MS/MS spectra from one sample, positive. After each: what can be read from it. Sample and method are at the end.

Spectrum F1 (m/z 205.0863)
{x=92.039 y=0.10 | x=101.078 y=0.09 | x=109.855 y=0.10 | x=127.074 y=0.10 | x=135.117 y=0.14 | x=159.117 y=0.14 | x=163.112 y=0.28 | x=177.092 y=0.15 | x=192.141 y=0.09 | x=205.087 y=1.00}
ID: Tentative composition C12H13O3+. A better scan would help confirm this. It comes off at 6.7 min.

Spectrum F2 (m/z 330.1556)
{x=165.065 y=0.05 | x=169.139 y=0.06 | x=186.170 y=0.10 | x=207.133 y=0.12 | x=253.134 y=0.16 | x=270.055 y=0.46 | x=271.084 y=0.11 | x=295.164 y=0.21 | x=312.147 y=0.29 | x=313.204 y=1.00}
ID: Losses from the precursor: H2O to 312.147, C3H9N to 271.084. No formula scored well. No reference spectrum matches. It comes off at 5.2 min.

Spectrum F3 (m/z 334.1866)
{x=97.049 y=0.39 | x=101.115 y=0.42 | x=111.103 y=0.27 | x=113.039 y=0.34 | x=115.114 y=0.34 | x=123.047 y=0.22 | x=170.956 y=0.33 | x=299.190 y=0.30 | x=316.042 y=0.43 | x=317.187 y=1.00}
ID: Fragments with one fitting formula: 113.039 C9H5+. No formula scored well. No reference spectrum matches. It comes off at 10.4 min.

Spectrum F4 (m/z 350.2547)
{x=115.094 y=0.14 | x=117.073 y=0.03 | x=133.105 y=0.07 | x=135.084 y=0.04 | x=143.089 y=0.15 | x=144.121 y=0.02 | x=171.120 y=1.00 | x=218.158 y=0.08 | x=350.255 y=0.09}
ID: Formula candidates: C21H36NOS+ (81% of fragment height). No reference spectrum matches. It comes off at 8.5 min.

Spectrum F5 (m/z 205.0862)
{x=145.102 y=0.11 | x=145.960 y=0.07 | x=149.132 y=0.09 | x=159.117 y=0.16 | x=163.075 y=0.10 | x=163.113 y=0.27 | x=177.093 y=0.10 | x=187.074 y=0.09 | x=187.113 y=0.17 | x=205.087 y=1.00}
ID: Tentative composition C12H13O3+. A better scan would help confirm this. It comes off at 5.1 min.

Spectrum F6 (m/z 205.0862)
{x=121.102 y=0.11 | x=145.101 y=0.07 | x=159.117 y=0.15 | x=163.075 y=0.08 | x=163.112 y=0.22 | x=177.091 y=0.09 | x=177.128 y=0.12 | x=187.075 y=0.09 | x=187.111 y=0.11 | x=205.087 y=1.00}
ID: Tentative composition C12H13O3+. A better scan would help confirm this. It comes off at 6.0 min.

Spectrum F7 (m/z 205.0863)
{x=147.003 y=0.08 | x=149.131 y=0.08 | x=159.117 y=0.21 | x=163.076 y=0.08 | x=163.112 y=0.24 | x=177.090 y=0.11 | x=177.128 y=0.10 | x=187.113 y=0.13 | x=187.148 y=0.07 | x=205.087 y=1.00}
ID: Tentative composition C12H13O3+. A better scan would help confirm this. It comes off at 4.8 min.

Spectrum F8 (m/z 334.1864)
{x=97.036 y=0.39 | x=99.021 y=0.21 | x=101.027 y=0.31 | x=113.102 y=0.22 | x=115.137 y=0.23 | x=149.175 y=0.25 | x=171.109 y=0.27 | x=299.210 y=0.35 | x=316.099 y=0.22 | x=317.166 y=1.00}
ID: No formula scored well. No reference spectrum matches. It comes off at 9.9 min.

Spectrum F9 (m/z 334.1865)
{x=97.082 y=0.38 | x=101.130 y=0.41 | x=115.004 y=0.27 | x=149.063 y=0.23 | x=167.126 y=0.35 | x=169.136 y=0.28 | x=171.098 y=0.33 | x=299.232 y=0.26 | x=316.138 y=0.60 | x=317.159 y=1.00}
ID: Losses from the precursor: NH3 to 317.159. No formula scored well. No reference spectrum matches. It comes off at 7.4 min.

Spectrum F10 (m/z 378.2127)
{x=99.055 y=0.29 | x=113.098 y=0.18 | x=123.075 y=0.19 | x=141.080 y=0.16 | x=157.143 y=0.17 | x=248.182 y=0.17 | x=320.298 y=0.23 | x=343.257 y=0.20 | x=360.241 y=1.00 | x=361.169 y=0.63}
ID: Fragments with one fitting formula: 157.143 C7H17N4+, 113.098 C7H13O+. No formula scored well. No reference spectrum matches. It comes off at 5.8 min.

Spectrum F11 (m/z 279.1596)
{x=137.096 y=0.02 | x=149.024 y=1.00 [C8H5O3+] | x=279.158 y=0.07 [C16H23O4+ (precursor)]}
ID: Likely formula C16H22O4 ([M+H]+, ion C16H23O4+). Class: Benzene and substituted derivatives. (p = 0.89). It comes off at 4.9 min.
Chance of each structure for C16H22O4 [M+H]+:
Dibutyl phthalate, CCCCOC(=O)c1ccccc1C(=O)OCCCC (0.26)
Octyl hydrogen phthalate, CCCCCCCCOC(=O)c1ccccc1C(=O)O (0.06)
Diisobutyl phthalate, CC(C)COC(=O)c1ccccc1C(=O)OCC(C)C (0.05)
something else (0.63)

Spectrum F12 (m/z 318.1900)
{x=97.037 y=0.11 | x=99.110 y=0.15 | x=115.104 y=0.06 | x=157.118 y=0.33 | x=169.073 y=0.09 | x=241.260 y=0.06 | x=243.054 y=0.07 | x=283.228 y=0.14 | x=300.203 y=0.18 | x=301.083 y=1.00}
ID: Ion formula C15H28NO6+; adduct and structure open. A better scan would help confirm this. Some main peaks are unassigned, so the spectrum may be mixed. It comes off at 5.8 min.

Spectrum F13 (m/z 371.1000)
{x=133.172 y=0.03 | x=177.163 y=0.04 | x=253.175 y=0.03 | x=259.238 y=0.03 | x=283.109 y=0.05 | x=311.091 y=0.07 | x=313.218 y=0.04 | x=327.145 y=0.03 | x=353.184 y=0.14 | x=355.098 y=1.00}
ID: Likely siloxane background ion. A better scan would help confirm this. (p = 0.93). It comes off at 7.9 min.

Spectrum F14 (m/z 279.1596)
{x=149.024 y=1.00 [C8H5O3+]}
ID: Likely formula C16H22O4 ([M+H]+, ion C16H23O4+). Class: Benzene and substituted derivatives. (p = 0.87). It comes off at 7.8 min.
Chance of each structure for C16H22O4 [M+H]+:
Diisobutyl phthalate, CC(C)COC(=O)c1ccccc1C(=O)OCC(C)C (0.15)
Dibutyl phthalate, CCCCOC(=O)c1ccccc1C(=O)OCCCC (0.07)
Octyl hydrogen phthalate, CCCCCCCCOC(=O)c1ccccc1C(=O)O (0.06)
something else (0.72)

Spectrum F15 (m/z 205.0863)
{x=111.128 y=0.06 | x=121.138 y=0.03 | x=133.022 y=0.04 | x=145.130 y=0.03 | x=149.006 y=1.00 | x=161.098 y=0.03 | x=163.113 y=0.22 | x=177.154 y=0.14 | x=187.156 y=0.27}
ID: Tentative composition C12H13O3+. A better scan would help confirm this. Some main peaks are unassigned, so the spectrum may be mixed. It comes off at 10.0 min.

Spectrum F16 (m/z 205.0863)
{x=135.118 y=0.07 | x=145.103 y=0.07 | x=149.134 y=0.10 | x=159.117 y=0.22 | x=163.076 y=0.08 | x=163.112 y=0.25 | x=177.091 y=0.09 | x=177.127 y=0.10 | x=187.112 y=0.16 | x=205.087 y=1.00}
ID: Tentative composition C12H13O3+. A better scan would help confirm this. It comes off at 4.4 min.

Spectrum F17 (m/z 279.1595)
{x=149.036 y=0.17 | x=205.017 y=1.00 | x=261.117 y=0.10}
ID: Ion formula C16H23O4+; adduct and structure open. A better scan would help confirm this. Some main peaks are unassigned, so the spectrum may be mixed. It comes off at 4.2 min.

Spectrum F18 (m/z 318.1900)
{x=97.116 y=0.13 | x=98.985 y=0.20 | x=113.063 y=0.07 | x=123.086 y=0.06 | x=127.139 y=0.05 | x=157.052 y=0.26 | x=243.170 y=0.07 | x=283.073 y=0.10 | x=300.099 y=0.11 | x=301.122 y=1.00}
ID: Ion formula C15H28NO6+; adduct and structure open. A better scan would help confirm this. Some main peaks are unassigned, so the spectrum may be mixed. It comes off at 5.5 min.

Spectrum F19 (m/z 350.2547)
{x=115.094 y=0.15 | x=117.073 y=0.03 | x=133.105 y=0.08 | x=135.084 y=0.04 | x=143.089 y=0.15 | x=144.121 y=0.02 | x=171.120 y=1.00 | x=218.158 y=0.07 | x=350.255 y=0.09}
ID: Formula candidates: C21H36NOS+ (82% of fragment height). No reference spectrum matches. It comes off at 8.0 min.

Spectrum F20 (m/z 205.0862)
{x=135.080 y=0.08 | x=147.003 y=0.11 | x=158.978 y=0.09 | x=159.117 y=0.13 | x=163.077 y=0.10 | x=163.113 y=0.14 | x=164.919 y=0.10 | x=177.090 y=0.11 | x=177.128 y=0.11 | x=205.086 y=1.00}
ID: Tentative composition C12H13O3+. A better scan would help confirm this. It comes off at 9.2 min.

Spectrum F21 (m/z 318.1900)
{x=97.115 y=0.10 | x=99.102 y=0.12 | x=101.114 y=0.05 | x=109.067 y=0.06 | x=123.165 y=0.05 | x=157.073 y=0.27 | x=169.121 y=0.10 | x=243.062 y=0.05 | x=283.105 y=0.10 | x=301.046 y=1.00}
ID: Ion formula C15H28NO6+; adduct and structure open. A better scan would help confirm this. Some main peaks are unassigned, so the spectrum may be mixed. It comes off at 4.5 min.

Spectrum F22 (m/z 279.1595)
{x=149.024 y=1.00 [C8H5O3+] | x=279.157 y=0.09 [C16H23O4+ (precursor)]}
ID: Likely formula C16H22O4 ([M+H]+, ion C16H23O4+). Class: Benzene and substituted derivatives. (p = 0.89). It comes off at 6.0 min.
Chance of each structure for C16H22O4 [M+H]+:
Dibutyl phthalate, CCCCOC(=O)c1ccccc1C(=O)OCCCC (0.17)
Diisobutyl phthalate, CC(C)COC(=O)c1ccccc1C(=O)OCC(C)C (0.06)
Octyl hydrogen phthalate, CCCCCCCCOC(=O)c1ccccc1C(=O)O (0.05)
something else (0.72)

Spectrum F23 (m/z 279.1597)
{x=149.024 y=1.00 [C8H5O3+] | x=261.111 y=0.02 | x=261.149 y=0.03 | x=279.159 y=0.10 [C16H23O4+ (precursor)]}
ID: Tentatively Dibutyl phthalate, CCCCOC(=O)c1ccccc1C(=O)OCCCC or a related isomer (C16H22O4, [M+H]+). Class: Benzene and substituted derivatives. (p = 0.51). It comes off at 4.6 min.
Chance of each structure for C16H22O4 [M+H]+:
Dibutyl phthalate, CCCCOC(=O)c1ccccc1C(=O)OCCCC (0.51)
Diisobutyl phthalate, CC(C)COC(=O)c1ccccc1C(=O)OCC(C)C (0.07)
MEHP, CCCCC(CC)COC(=O)c1ccccc1C(=O)O (0.05)
something else (0.37)

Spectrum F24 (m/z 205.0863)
{x=109.075 y=0.06 | x=127.108 y=0.02 | x=146.962 y=0.07 | x=149.097 y=1.00 [C10H13O+ (loss of C2O2)] | x=159.031 y=0.07 | x=161.044 y=0.04 | x=177.187 y=0.08 | x=187.170 y=0.34 | x=188.025 y=0.07}
ID: Tentative composition C12H13O3+. A better scan would help confirm this. (p = 0.70). It comes off at 8.1 min.

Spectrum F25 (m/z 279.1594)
{x=149.024 y=1.00 [C8H5O3+] | x=279.158 y=0.04 [C16H23O4+ (precursor)]}
ID: Likely formula C16H22O4 ([M+H]+, ion C16H23O4+). Class: Benzene and substituted derivatives. (p = 0.86). It comes off at 9.1 min.
Chance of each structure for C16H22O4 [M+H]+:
Diisobutyl phthalate, CC(C)COC(=O)c1ccccc1C(=O)OCC(C)C (0.15)
Dibutyl phthalate, CCCCOC(=O)c1ccccc1C(=O)OCCCC (0.06)
Octyl hydrogen phthalate, CCCCCCCCOC(=O)c1ccccc1C(=O)O (0.06)
something else (0.73)

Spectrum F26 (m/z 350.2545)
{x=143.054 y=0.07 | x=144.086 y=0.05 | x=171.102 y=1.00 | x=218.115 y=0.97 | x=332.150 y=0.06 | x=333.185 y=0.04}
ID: Formula candidates: C17H36NO6+ (65% of fragment height). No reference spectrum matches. It comes off at 6.9 min.

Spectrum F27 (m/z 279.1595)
{x=149.024 y=1.00 [C8H5O3+] | x=279.159 y=0.07 [C16H23O4+ (precursor)]}
ID: Likely formula C16H22O4 ([M+H]+, ion C16H23O4+). Class: Benzene and substituted derivatives. (p = 0.97). It comes off at 5.3 min.
Chance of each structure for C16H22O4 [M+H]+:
Dibutyl phthalate, CCCCOC(=O)c1ccccc1C(=O)OCCCC (0.30)
Diisobutyl phthalate, CC(C)COC(=O)c1ccccc1C(=O)OCC(C)C (0.11)
MEHP, CCCCC(CC)COC(=O)c1ccccc1C(=O)O (0.07)
Octyl hydrogen phthalate, CCCCCCCCOC(=O)c1ccccc1C(=O)O (0.05)
something else (0.47)

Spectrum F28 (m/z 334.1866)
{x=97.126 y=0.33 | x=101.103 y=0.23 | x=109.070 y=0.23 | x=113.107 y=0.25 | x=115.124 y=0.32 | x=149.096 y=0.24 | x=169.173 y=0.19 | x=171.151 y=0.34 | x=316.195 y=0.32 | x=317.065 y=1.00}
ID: Fragments with one fitting formula: 115.124 C6H15N2+, 113.107 C6H13N2+. No formula scored well. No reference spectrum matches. It comes off at 9.0 min.

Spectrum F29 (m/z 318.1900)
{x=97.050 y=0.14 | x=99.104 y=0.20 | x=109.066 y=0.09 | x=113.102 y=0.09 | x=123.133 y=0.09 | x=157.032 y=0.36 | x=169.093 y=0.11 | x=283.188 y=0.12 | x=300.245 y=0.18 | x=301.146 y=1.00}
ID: Ion formula C15H28NO6+; adduct and structure open. A better scan would help confirm this. Some main peaks are unassigned, so the spectrum may be mixed. It comes off at 5.1 min.

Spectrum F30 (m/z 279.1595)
{x=149.024 y=1.00 [C8H5O3+] | x=279.156 y=0.06 [C16H23O4+ (precursor)]}
ID: Likely formula C16H22O4 ([M+H]+, ion C16H23O4+). Class: Benzene and substituted derivatives. (p = 0.79). It comes off at 8.3 min.
Chance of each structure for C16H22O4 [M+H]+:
Dibutyl phthalate, CCCCOC(=O)c1ccccc1C(=O)OCCCC (0.26)
Diisobutyl phthalate, CC(C)COC(=O)c1ccccc1C(=O)OCC(C)C (0.05)
Octyl hydrogen phthalate, CCCCCCCCOC(=O)c1ccccc1C(=O)O (0.05)
something else (0.64)

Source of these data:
MS platform: LTQ Velos ETD
Run type: blank
Method: lipidomics LC-MS/MS positive mode
Study: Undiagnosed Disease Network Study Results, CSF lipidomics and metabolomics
